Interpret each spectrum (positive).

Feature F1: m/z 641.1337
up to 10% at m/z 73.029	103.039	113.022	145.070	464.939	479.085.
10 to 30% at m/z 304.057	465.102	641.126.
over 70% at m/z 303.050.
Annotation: [M+H]+ of C27H28O18; a weak lead is Nelumboside, O=C(O)C1OC(Oc2c(-c3ccc(O)c(O)c3)oc3cc(O)cc(O)c3c2=O)C(O)C(O)C1OC1OC(CO)C(O)C(O)C1O or something close to it. tR 4.9 min.
Annotated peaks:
73.029 C3H5O2+
103.039 C4H7O3+
303.050 C15H11O7+
304.057 C15H12O7+•
465.102 C21H21O12+

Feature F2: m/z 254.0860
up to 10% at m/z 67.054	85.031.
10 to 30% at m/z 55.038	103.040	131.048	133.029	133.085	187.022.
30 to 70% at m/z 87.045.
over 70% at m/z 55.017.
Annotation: Small ions: 67.054 C5H7+, 55.017 C3H3O+. No confident formula. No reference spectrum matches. tR 4.0 min.

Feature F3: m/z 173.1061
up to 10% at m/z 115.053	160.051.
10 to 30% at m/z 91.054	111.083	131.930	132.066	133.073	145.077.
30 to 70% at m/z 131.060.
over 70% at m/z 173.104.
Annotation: Losses from the precursor: C3H6 to 131.060. Small ions: 131.060 C8H7N2+, 91.054 C7H7+. No confident formula. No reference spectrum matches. tR 5.4 min.

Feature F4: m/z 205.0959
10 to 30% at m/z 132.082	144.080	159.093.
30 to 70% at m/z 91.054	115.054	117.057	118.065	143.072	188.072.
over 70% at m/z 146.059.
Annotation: Likely Tryptophan, NC(Cc1c[nH]c2ccccc12)C(=O)O (C11H12N2O2, [M+H]+). tR 3.7 min.
Chance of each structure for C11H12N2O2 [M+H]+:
Tryptophan, NC(Cc1c[nH]c2ccccc12)C(=O)O 0.82
other 0.18
Annotated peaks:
91.054 C7H7+
115.054 C9H7+
117.057 C8H7N+•
118.065 C8H8N+
143.072 C10H9N+•
144.080 C10H10N+
146.059 C9H8NO+

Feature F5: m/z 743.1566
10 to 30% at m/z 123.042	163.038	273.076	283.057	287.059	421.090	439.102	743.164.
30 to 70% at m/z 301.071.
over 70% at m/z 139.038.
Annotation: Best ion formula, uncertain: C36H32NaO16+. A better scan would help confirm this. tR 5.1 min.
Annotated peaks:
123.042 C5H8NaO2+
139.038 C7H7O3+
163.038 C9H7O3+
273.076 C15H13O5+
283.057 C14H12NaO5+
301.071 C16H13O6+
439.102 C23H19O9+
743.164 C36H32NaO16+ precursor

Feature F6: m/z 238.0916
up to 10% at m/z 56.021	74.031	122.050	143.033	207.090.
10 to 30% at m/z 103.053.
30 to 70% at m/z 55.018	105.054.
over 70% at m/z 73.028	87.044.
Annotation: Best ion formula, uncertain: C8H16NO7+. Another ion of the same compound would help confirm this. tR 5.0 min.
Annotated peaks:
55.018 C3H3O+
73.028 C3H5O2+
87.044 C4H7O2+

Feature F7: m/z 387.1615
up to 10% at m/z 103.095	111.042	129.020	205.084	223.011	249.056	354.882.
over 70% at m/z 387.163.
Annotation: Ion formula C16H28NaO9+; adduct and structure open. Another ion of the same compound would help confirm this. tR 4.4 min.

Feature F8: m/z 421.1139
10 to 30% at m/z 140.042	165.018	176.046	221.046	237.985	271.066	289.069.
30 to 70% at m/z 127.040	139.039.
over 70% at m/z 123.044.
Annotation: Small ions: 139.039 C7H7O3+, 123.044 C7H7O2+. No confident formula. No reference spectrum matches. tR 3.4 min.

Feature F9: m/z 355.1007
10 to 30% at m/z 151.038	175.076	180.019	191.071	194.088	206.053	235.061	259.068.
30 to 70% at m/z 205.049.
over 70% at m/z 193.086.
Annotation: Ion C16H19O9+, likely [M+H]+ of C16H18O9; structure open. A better scan would help confirm this. tR 5.1 min.
Chance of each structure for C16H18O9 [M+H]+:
Biflorin, Cc1cc(=O)c2c(O)c(C3OC(CO)C(O)C(O)C3O)c(O)cc2o1 0.42
Isobiflorin, Cc1cc(=O)c2c(O)cc(O)c(C3OC(CO)C(O)C(O)C3O)c2o1 0.05
COc1ccc2c(O)c(C3OC(CO)C(O)C(O)C3O)c(=O)oc2c1 0.04
other 0.49
Annotated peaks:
151.038 C8H7O3+
175.076 C11H11O2+
191.071 C11H11O3+
193.086 C11H13O3+
205.049 C11H9O4+

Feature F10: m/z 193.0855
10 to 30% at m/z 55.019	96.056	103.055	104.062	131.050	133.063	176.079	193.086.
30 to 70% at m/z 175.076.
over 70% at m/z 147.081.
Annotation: Ion C11H13O3+, likely [M+H]+ of C11H12O3; structure open. A better scan would help confirm this. tR 4.2 min.
Annotated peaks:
55.019 C3H3O+
103.055 C8H7+
104.062 C8H8+•
131.050 C9H7O+
147.081 C10H11O+
193.086 C11H13O3+ precursor

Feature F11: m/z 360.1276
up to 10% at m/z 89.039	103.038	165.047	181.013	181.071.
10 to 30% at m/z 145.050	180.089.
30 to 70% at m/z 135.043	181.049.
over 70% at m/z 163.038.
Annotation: [M+NH4]+ of C15H18O9; probably Glucocaffeic acid, O=C(O)C=Cc1ccc(OC2OC(CO)C(O)C(O)C2O)c(O)c1 or a near isomer. tR 4.8 min.
Chance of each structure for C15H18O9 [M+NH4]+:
Glucocaffeic acid, O=C(O)C=Cc1ccc(OC2OC(CO)C(O)C(O)C2O)c(O)c1 0.22
Caffeic acid 3-glucoside, O=C(O)C=Cc1ccc(O)c(OC2OC(CO)C(O)C(O)C2O)c1 0.21
Caffeic acid hexoside, O=C(C=Cc1ccc(O)c(O)c1)OC1OC(CO)C(O)C(O)C1O 0.11
other 0.46
Annotated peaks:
89.039 C7H5+
103.038 C4H7O3+
135.043 C8H7O2+
145.050 C6H9O4+
163.038 C9H7O3+
181.013 C8H5O5+
181.049 C9H9O4+
181.071 C6H13O6+

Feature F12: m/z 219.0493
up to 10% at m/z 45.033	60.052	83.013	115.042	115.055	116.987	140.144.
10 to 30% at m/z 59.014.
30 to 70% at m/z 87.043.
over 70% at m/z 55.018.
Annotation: Best ion formula, uncertain: C8H11O7+. A better scan would help confirm this. tR 4.0 min.
Annotated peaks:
45.033 C2H5O+
55.018 C3H3O+
83.013 C4H3O2+
87.043 C4H7O2+

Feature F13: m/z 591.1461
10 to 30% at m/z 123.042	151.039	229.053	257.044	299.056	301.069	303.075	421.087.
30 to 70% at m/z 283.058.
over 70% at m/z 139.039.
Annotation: Best ion formula, uncertain: C23H31N2O14S+. tR 4.5 min.
Annotated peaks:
139.039 C7H7O3+
151.039 C8H7O3+
229.053 C10H13O4S+
283.058 C20H11S+
303.075 C9H19O9S+
421.087 C18H17N2O10+

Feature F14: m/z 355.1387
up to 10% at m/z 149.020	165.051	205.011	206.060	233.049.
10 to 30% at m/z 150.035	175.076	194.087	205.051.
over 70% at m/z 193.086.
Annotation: Ion C17H23O8+, likely [M+H]+ of C17H22O8; structure open. A better scan would help confirm this. tR 5.0 min.
Annotated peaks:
193.086 C11H13O3+

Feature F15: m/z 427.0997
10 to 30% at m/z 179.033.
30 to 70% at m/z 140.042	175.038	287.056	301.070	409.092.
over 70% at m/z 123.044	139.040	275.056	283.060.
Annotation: Ion C22H19O9+, likely [M+H]+ of C22H18O9; structure open. tR 5.2 min.

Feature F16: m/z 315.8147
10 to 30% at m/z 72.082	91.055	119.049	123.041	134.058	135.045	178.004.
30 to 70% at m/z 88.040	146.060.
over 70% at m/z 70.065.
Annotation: Small ions: 88.040 C3H6NO2+, 70.065 C4H8N+. No confident formula. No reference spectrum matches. tR 5.2 min.

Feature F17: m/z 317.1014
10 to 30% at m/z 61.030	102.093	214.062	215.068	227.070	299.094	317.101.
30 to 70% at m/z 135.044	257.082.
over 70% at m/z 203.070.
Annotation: Best ion formula, uncertain: C17H17O6+. tR 4.4 min.

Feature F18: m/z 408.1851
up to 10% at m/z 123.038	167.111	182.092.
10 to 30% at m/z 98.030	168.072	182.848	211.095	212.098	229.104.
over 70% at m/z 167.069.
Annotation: Ion formula C17H30NO10+; adduct and structure open. A better scan would help confirm this. tR 4.3 min.

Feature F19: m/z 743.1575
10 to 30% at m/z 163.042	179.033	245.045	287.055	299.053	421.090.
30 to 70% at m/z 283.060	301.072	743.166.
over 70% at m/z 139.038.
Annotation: Best ion formula, uncertain: C35H35O16S+. A better scan would help confirm this. tR 4.3 min.
Annotated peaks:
139.038 C7H7O3+
163.042 C6H11O3S+
179.033 C9H7O4+
245.045 C13H9O5+
283.060 C16H11O5+
287.055 C15H11O6+
299.053 C20H11OS+
301.072 C16H13O6+
743.166 C35H35O16S+ precursor

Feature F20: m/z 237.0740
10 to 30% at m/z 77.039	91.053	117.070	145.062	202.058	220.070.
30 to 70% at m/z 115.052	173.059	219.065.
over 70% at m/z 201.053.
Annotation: Losses from the precursor: H2O to 219.065, 2 H2O to 201.053, CH2O2 + H2O to 173.059. Small ions: 91.053 C7H7+, 77.039 C6H5+. No confident formula. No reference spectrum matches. tR 4.2 min.

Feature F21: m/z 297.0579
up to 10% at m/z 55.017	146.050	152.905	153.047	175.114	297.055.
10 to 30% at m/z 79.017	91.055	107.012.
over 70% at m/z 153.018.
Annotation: Ion C13H13O8+, likely [M+H]+ of C13H12O8; structure open. A better scan would help confirm this. tR 5.3 min.
Annotated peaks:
55.017 C3H3O+
79.017 C5H3O+
153.018 C7H5O4+

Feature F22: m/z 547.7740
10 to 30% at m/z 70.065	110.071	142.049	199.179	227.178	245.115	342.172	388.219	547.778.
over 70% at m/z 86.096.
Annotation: Small ions: 110.071 C5H8N3+, 86.096 C5H12N+, 70.065 C4H8N+. No confident formula. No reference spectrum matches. tR 4.6 min.

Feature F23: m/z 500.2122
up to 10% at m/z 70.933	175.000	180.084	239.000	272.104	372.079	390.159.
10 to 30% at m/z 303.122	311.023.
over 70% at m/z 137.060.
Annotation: Best ion formula, uncertain: C23H34NO11+. A better scan would help confirm this. tR 3.8 min.
Annotated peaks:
137.060 C8H9O2+
303.122 C17H19O5+

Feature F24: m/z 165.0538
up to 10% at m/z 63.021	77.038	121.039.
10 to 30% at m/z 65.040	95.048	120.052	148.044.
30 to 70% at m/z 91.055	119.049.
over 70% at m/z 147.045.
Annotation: Ion formula C9H9O3+; adduct and structure open. A better scan would help confirm this. tR 4.9 min.
Annotated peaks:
77.038 C6H5+
91.055 C7H7+
95.048 C6H7O+
119.049 C8H7O+
147.045 C9H7O2+

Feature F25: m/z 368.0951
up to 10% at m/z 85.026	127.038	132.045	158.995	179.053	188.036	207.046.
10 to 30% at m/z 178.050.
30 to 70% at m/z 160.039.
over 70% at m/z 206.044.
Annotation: Ion C16H18NO9+, likely [M+H]+ of C16H17NO9; structure open. A better scan would help confirm this. tR 3.8 min.
Chance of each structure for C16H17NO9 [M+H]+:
Xanthurenate-8-O-glucoside, O=C(O)c1cc(O)c2cccc(OC3OC(CO)C(O)C(O)C3O)c2n1 0.14
other 0.86
Annotated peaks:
132.045 C8H6NO+
160.039 C9H6NO2+
178.050 C9H8NO3+
206.044 C10H8NO4+

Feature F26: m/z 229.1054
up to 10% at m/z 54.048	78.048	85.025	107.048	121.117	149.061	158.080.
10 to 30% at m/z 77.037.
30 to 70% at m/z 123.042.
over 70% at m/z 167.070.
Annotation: Tentatively chlamydospordiol, COc1cc(=O)oc(C(C)C(C)O)c1CO (C11H16O5, [M+H]+). tR 4.3 min.
Chance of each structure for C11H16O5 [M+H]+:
chlamydospordiol, COc1cc(=O)oc(C(C)C(C)O)c1CO 0.52
3-(4-hydroxy-3,5-dimethoxyphenyl)propane-1,2-diol, COc1cc(CC(O)CO)cc(OC)c1O 0.03
other 0.45
Annotated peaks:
107.048 C7H7O+
167.070 C9H11O3+

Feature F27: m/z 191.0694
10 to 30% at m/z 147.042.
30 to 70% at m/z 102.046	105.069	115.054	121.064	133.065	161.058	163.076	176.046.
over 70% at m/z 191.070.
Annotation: Ion C11H11O3+, likely [M+H]+ of C11H10O3; structure open. tR 4.8 min.
Annotated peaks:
102.046 C8H6+•
115.054 C9H7+
121.064 C8H9O+
133.065 C9H9O+
163.076 C10H11O2+
176.046 C10H8O3+•
191.070 C11H11O3+ precursor

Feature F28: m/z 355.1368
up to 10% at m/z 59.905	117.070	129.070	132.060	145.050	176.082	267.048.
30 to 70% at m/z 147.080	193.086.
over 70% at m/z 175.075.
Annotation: Ion C17H23O8+, likely [M+H]+ of C17H22O8; structure open. tR 4.2 min.
Chance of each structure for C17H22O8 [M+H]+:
CC1CC(=O)c2c(O)cccc2C1OC1OC(CO)C(O)C(O)C1O 0.10
Cc1ccc(OC2OC(CO)C(O)C(O)C2O)c2c1CC(C)OC2=O (in silico) 0.03
other 0.87
Annotated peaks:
129.070 C10H9+
147.080 C10H11O+
175.075 C11H11O2+
193.086 C11H13O3+

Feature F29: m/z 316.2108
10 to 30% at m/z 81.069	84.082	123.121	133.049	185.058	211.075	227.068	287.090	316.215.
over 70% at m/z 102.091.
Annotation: Ion C16H30NO5+, likely [M+H]+ of C16H29NO5; structure open. A better scan would help confirm this. tR 4.4 min.
Chance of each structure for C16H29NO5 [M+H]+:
COC(=O)CCC(=O)OCCN1C(C)(C)CC(O)CC1(C)C 0.24
other 0.76
Annotated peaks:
81.069 C6H9+
102.091 C5H12NO+
133.049 C5H9O4+
316.215 C16H30NO5+ precursor

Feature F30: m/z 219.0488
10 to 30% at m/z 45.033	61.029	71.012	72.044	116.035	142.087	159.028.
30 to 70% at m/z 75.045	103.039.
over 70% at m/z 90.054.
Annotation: Ion C8H11O7+, likely [M+H]+ of C8H10O7; structure open. A better scan would help confirm this. tR 3.4 min.
Annotated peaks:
45.033 C2H5O+
61.029 C2H5O2+
71.012 C3H3O2+
75.045 C3H7O2+
103.039 C4H7O3+
159.028 C6H7O5+

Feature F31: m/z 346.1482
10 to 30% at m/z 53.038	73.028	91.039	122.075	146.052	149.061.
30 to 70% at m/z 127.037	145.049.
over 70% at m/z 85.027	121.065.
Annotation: Ion C15H24NO8+, likely [M+NH4]+ of C15H20O8; structure open. A better scan would help confirm this. tR 5.5 min.
Annotated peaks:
73.028 C3H5O2+
85.027 C4H5O2+
91.039 C3H7O3+
121.065 C8H9O+
145.049 C6H9O4+

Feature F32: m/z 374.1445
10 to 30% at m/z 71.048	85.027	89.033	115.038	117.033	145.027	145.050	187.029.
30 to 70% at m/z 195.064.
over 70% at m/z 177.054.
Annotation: Ion C16H24NO9+, likely [M+NH4]+ of C16H20O9; structure open. A better scan would help confirm this. tR 4.5 min.
Annotated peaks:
115.038 C5H7O3+
117.033 C8H5O+
145.050 C6H9O4+
177.054 C10H9O3+

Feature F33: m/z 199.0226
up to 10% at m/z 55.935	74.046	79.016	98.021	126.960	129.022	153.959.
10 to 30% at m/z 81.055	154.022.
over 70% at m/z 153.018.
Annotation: Ion C8H7O6+, likely [M+H]+ of C8H6O6; structure open. tR 3.4 min.
Chance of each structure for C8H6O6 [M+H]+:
1,4-benzodioxine-2,3,5,6-tetrol, OC1=C(O)Oc2c(ccc(O)c2O)O1 0.08
2-oxo-2-(2,3,4-trihydroxyphenyl)acetic acid, O=C(O)C(=O)c1ccc(O)c(O)c1O (in silico) 0.06
other 0.86
Annotated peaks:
153.018 C7H5O4+

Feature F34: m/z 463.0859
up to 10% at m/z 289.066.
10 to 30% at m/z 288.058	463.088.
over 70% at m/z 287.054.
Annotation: [M+H]+ of C21H18O12; a weak lead is Scutellarein-7-glucuronide, O=C(O)C1OC(Oc2cc3oc(-c4ccc(O)cc4)cc(=O)c3c(O)c2O)C(O)C(O)C1O or something close to it. Likely class: Flavonoids. A better scan would help confirm this. tR 4.5 min.
Chance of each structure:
Scutellarein-7-glucuronide, O=C(O)C1OC(Oc2cc3oc(-c4ccc(O)cc4)cc(=O)c3c(O)c2O)C(O)C(O)C1O as [M+H]+ 0.26
O=C(O)C1OC(Oc2cc3c(O)cc(O)cc3[o+]c2-c2ccc(O)c(O)c2)C(O)C(O)C1O as [M]+ 0.12
O=C(O)C1OC(Oc2cc(O)c3cc(O)c(-c4ccc(O)c(O)c4)[o+]c3c2)C(O)C(O)C1O as [M]+ 0.07
O=C(O)C1OC(Oc2cc(-c3[o+]c4cc(O)cc(O)c4cc3O)ccc2O)C(O)C(O)C1O as [M]+ 0.05
Luteolin 3'-o-glucuronide, O=C(O)C1OC(Oc2cc(-c3cc(=O)c4c(O)cc(O)cc4o3)ccc2O)C(O)C(O)C1O as [M+H]+ 0.03
other 0.47
Annotated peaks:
287.054 C15H11O6+
463.088 C21H19O12+ precursor

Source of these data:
Acquired on: Bruker Daltonics maXis series
Preparation in this study: Tissue powder extracted with MeOH:ammonium acetate buffer (polar) or MTBE:MeOH:water (lipid); UPLC-ESI-qTOF (Bruker maXis), positive mode, data-dependent MS/MS; polar extracts injected concentrated and 1:10 diluted.
Run type: pooled QC
Method: concentrated injection, positive mode
Project: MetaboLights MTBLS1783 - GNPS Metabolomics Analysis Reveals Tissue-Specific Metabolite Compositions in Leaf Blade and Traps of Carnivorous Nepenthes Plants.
Keywords: GNPS Metabolomics MetaboLights
